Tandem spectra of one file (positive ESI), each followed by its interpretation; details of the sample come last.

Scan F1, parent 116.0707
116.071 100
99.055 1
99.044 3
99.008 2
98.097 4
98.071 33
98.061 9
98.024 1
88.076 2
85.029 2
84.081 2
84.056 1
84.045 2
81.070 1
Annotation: The ion is C5H10NO2+. RT 20 s.

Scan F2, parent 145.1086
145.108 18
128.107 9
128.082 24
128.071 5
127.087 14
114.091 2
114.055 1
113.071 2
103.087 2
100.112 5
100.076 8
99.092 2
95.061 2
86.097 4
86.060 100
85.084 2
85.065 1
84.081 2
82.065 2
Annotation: [M+H]+ of C5H12N4O, probably 4-guanidinobutanamide, NC(=O)CCCN=C(N)N. Likely class: Carboxylic acids and derivatives. (p = 0.85). RT 21 s.
Ranked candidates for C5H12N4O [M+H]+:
4-guanidinobutanamide, NC(=O)CCCN=C(N)N: 0.85
4-(hydrazinylmethylideneamino)butanamide, NN=CNCCCC(N)=O: 0.04
none of these: 0.11
Assigned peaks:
145.108 = C5H13N4O+ precursor
128.082 = C5H10N3O+
86.060 = C4H8NO+ (*CCCC(N)=O)

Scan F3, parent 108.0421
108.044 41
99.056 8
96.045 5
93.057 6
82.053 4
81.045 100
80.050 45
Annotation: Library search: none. Formula: undetermined. RT 22 s.

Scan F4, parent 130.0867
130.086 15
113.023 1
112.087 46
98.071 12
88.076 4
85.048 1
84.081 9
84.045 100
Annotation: Likely formula C6H11NO2 ([M+H]+, ion C6H12NO2+). (p = 0.85). RT 22 s.
Assigned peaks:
130.086 = C6H12NO2+ precursor
88.076 = C4H10NO+
84.081 = C5H10N+
84.045 = C4H6NO+

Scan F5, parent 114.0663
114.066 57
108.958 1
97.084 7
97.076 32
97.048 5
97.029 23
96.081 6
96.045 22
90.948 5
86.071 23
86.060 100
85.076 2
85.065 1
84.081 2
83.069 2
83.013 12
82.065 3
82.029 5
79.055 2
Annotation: Likely formula C4H7N3O ([M+H]+, ion C4H8N3O+). RT 23 s.

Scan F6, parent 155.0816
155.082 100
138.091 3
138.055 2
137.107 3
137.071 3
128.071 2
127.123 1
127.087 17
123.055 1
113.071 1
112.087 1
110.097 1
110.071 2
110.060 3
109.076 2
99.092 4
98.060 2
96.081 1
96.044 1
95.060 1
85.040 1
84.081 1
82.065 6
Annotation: Likely Cyclo-prolylglycine, O=C1NCC(=O)N2CCCC12 or a close isomer (C7H10N2O2, [M+H]+). Likely class: Carboxylic acids and derivatives. (p = 0.82). RT 25 s.
Ranked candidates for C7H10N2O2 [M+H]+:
Cyclo-prolylglycine, O=C1NCC(=O)N2CCCC12: 0.82
none of these: 0.18
Assigned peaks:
155.082 = C7H11N2O2+ precursor
138.055 = C7H8NO2+
137.071 = C7H9N2O+
128.071 = C6H10NO2+
127.087 = C6H11N2O+
123.055 = C6H7N2O+
113.071 = C5H9N2O+
110.060 = C6H8NO+
109.076 = C6H9N2+
99.092 = C5H11N2+
98.060 = C5H8NO+
96.081 = C6H10N+
96.044 = C5H6NO+
95.060 = C5H7N2+
85.040 = C3H5N2O+
84.081 = C5H10N+
82.065 = C5H8N+

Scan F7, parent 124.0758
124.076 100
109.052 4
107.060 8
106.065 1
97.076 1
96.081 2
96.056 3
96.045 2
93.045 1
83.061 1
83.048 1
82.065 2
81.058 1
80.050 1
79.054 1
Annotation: Likely formula C7H9NO ([M+H]+, ion C7H10NO+). RT 26 s.

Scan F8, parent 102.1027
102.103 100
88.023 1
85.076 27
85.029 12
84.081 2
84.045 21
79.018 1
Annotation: Likely formula C4H11N3 ([M+H]+, ion C4H12N3+). RT 26 s.

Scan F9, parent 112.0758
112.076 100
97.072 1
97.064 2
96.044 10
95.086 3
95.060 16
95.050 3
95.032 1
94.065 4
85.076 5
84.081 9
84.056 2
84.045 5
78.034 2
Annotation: The ion is C6H10NO+. (p = 0.99). RT 28 s.
Assigned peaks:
112.076 = C6H10NO+ precursor
96.044 = C5H6NO+
95.050 = C6H7O+
94.065 = C6H8N+
84.081 = C5H10N+
84.045 = C4H6NO+
78.034 = C5H4N+

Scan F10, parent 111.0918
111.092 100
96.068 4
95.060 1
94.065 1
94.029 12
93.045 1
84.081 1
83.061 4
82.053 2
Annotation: The ion is C6H11N2+. RT 29 s.

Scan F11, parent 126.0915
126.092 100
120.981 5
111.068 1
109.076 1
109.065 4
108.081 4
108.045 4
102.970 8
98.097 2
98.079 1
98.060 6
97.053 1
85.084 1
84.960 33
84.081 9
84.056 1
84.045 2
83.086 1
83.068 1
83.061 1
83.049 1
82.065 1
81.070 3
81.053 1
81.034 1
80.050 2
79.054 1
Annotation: The ion is C7H12NO+. RT 36 s.

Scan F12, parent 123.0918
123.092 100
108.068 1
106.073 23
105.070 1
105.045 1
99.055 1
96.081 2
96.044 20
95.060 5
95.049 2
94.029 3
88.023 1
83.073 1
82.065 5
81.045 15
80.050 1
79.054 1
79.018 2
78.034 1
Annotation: Tentative composition C7H11N2+. RT 37 s.

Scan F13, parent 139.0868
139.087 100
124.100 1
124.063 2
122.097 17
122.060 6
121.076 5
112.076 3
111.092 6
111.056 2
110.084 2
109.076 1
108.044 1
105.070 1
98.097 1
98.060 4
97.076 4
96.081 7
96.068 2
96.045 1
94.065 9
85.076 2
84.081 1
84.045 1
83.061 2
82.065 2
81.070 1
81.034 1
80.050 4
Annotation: Likely formula C7H10N2O ([M+H]+, ion C7H11N2O+). (p = 0.80). RT 38 s.
Assigned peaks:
139.087 = C7H11N2O+ precursor
122.060 = C7H8NO+
121.076 = C7H9N2+
112.076 = C6H10NO+
111.092 = C6H11N2+
111.056 = C5H7N2O+
109.076 = C6H9N2+
108.044 = C6H6NO+
98.060 = C5H8NO+
97.076 = C5H9N2+
96.081 = C6H10N+
96.045 = C5H6NO+
94.065 = C6H8N+
85.076 = C4H9N2+
84.081 = C5H10N+
83.061 = C4H7N2+
82.065 = C5H8N+
81.070 = C6H9+
81.034 = C5H5O+
80.050 = C5H6N+

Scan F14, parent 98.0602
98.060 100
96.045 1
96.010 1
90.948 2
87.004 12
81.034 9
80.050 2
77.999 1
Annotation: Likely formula C5H7NO ([M+H]+, ion C5H8NO+). RT 43 s.

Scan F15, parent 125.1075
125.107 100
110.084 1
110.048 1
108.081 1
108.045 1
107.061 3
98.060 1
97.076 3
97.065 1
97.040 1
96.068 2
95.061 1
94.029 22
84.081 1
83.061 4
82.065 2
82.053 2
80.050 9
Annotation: The ion is C7H13N2+. RT 43 s.

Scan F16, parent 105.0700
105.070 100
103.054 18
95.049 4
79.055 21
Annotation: The ion is C8H9+. RT 44 s.

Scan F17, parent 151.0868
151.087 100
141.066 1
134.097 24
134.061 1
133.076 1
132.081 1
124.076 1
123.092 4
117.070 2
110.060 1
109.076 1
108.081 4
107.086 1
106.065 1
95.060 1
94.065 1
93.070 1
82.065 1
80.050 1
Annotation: Likely formula C8H10N2O ([M+H]+, ion C8H11N2O+). RT 51 s.

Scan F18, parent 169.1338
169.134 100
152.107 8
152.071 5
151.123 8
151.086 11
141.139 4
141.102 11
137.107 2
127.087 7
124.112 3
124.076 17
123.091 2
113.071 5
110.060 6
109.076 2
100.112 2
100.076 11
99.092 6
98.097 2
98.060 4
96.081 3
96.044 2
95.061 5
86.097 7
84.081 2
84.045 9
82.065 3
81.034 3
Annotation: Likely formula C9H16N2O ([M+H]+, ion C9H17N2O+). (p = 0.77). RT 52 s.
Assigned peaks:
169.134 = C9H17N2O+ precursor
152.107 = C9H14NO+
151.123 = C9H15N2+
141.139 = C8H17N2+
141.102 = C7H13N2O+
137.107 = C8H13N2+
127.087 = C6H11N2O+
124.112 = C8H14N+
124.076 = C7H10NO+
123.091 = C7H11N2+
113.071 = C5H9N2O+
110.060 = C6H8NO+
109.076 = C6H9N2+
100.112 = C6H14N+
100.076 = C5H10NO+
99.092 = C5H11N2+
98.097 = C6H12N+
98.060 = C5H8NO+
96.081 = C6H10N+
96.044 = C5H6NO+
95.061 = C5H7N2+
86.097 = C5H12N+
84.081 = C5H10N+
84.045 = C4H6NO+
82.065 = C5H8N+
81.034 = C5H5O+

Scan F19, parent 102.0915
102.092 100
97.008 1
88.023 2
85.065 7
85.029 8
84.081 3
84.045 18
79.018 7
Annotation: The ion is C5H12NO+. RT 55 s.

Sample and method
Sample origin: Homo sapiens
Mass spectrometer: Q Exactive
Preparation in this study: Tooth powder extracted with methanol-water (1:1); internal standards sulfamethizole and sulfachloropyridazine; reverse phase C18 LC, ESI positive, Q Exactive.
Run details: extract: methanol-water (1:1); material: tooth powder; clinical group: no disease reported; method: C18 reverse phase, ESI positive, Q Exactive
Project: phase2 1000 teeth
